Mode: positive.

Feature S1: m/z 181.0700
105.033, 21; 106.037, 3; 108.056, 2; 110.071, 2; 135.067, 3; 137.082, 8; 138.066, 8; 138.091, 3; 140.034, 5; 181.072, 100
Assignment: Tentative composition C7H9N4O2+. Elutes at 35 s.

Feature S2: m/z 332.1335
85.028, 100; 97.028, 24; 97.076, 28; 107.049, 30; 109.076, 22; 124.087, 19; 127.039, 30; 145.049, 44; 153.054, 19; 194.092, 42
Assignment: Fragments with one fitting formula: 145.049 C6H9O4+, 127.039 C6H7O3+, 124.087 C6H10N3+, 109.076 C6H9N2+, 107.049 C7H7O+, 97.076 C5H9N2+, 97.028 C5H5O2+, 85.028 C4H5O2+. No formula scored well. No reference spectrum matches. Elutes at 36 s.

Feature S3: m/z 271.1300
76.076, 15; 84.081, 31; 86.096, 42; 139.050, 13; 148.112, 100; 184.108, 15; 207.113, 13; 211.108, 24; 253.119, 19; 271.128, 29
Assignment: Precursor loses H2O to 253.119, CH2O2 + H2O to 207.113. Fragments with one fitting formula: 148.112 C10H14N+, 139.050 C6H7N2O2+, 86.096 C5H12N+, 84.081 C5H10N+, 76.076 C3H10NO+. Often a marker: 86.096 (leucine or isoleucine immonium), 84.081 (lysine or pipecolate immonium); isomers are possible. Tentative formulas, best first: C13H15N6O+ (43% of fragment height). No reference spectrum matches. Elutes at 38 s.

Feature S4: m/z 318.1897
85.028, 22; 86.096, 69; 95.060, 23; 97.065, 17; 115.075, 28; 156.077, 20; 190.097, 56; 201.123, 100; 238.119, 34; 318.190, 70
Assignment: Tentative composition C15H28NO6+. A better scan would help confirm this. Elutes at 38 s.

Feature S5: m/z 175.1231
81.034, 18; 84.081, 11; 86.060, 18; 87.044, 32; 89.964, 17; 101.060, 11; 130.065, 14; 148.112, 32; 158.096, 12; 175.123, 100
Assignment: Ion formula C11H15N2+; adduct and structure open. A better scan would help confirm this. Elutes at 38 s.

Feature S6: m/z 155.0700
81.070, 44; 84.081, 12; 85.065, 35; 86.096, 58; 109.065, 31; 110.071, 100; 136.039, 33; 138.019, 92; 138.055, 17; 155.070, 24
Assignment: Precursor loses CH2O2 to 109.065, C2H2O3 to 81.070. Fragments with one fitting formula: 110.071 C5H8N3+, 109.065 C7H9O+, 85.065 C5H9O+, 81.070 C6H9+. Often a marker: 110.071 (histidine immonium); isomers are possible. No formula scored well. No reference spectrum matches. Elutes at 39 s.

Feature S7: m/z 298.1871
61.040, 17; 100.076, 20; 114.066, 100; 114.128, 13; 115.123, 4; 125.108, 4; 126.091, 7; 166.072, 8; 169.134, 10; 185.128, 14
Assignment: Fragments with one fitting formula: 169.134 C9H17N2O+, 166.072 C6H8N5O+, 126.091 C7H12NO+, 114.128 C7H16N+, 114.066 C4H8N3O+, 100.076 C5H10NO+. Tentative formulas, best first: C13H24N5O3+ (91% of fragment height). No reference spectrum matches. Elutes at 39 s.

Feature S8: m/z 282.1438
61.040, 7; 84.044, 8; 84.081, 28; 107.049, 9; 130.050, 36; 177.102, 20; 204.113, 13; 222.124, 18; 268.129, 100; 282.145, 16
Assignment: Precursor loses C2H4O2 to 222.124. Fragments with one fitting formula: 130.050 C5H8NO3+, 107.049 C7H7O+, 84.081 C5H10N+, 84.044 C4H6NO+. Often a marker: 84.081 (lysine or pipecolate immonium); isomers are possible. No formula scored well. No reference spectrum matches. Elutes at 40 s.

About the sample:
Source: Homo sapiens
Mass spectrometer: Q Exactive
Preparation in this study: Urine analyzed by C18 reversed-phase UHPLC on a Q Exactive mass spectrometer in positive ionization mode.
Material: urine
Clinical group: type 1 diabetes
Method: C18 RP-UHPLC positive mode, Q Exactive
Dataset: SEED Grants - - Urine
Tags: GNPS, Urine, SEED Grants, Metabolomics
Repository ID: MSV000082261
